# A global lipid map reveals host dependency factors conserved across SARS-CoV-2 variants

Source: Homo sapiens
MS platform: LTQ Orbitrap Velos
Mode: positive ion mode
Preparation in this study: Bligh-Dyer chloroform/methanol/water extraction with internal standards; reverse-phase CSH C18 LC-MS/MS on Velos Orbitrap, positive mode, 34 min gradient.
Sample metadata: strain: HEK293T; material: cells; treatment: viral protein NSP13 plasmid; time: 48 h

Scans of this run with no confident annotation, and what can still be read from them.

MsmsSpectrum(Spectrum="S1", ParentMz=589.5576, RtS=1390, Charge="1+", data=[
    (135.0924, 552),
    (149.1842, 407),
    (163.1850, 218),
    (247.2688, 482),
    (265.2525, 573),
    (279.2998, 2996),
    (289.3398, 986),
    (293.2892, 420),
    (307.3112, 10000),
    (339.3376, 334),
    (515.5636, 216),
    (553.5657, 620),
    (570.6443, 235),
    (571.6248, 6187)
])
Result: Ion formula C39H73O3+; adduct and structure open. This scan alone may not settle the call. Much of the strong signal is not assigned to this ion.

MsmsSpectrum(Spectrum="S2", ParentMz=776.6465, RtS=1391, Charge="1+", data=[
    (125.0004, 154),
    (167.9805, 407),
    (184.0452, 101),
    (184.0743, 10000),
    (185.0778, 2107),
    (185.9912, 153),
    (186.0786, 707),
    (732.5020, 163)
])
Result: Probably PC O-36:1, C44H88NO7P, as [M+H]+. What was isolated is the M+2 isotope of that ion. (p = 0.79)

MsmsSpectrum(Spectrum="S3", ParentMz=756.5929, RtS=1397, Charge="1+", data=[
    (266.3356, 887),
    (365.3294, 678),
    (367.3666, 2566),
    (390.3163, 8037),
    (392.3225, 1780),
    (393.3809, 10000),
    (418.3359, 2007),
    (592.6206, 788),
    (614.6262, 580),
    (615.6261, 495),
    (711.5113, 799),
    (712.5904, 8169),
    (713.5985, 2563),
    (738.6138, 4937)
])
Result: Best ion formula, uncertain: C43H83NO7P+. This scan alone may not settle the call. Much of the strong signal is not assigned to this ion.

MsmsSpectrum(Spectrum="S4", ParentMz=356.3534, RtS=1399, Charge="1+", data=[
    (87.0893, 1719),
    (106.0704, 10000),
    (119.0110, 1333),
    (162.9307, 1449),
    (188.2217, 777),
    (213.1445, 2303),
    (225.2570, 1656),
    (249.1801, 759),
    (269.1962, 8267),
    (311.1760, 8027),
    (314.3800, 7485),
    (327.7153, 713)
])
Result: Best ion formula, uncertain: C22H46NO2+. Much of the strong signal is not assigned to this ion.

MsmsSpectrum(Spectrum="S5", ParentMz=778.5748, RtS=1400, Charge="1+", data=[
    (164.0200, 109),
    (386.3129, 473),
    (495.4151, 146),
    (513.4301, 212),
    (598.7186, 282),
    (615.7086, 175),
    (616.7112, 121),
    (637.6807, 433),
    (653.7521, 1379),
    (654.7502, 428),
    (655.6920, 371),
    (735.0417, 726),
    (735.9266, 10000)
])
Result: Best ion formula, uncertain: C43H82NNaO7P+. This scan alone may not settle the call. Much of the strong signal is not assigned to this ion.

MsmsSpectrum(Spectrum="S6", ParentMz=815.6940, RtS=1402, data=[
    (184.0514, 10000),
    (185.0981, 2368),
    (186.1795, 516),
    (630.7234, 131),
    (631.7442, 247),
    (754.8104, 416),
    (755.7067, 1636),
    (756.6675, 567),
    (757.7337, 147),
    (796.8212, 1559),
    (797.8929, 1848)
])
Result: Best ion formula, uncertain: C47H94N2O6P+. What was isolated is the M+2 isotope of that ion.

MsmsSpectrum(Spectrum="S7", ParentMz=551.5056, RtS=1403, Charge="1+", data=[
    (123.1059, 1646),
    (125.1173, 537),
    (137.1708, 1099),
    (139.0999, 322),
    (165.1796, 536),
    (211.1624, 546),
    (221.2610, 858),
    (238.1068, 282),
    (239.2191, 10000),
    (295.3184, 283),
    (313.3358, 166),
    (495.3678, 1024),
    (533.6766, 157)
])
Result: Ion formula C35H67O4+; adduct and structure open. This scan alone may not settle the call. Much of the strong signal is not assigned to this ion.

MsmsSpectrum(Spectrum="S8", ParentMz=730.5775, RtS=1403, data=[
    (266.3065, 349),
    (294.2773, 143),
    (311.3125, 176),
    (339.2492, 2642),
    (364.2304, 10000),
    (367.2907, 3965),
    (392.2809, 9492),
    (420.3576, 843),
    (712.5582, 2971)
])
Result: Best ion formula, uncertain: C41H81NO7P+. This scan alone may not settle the call.
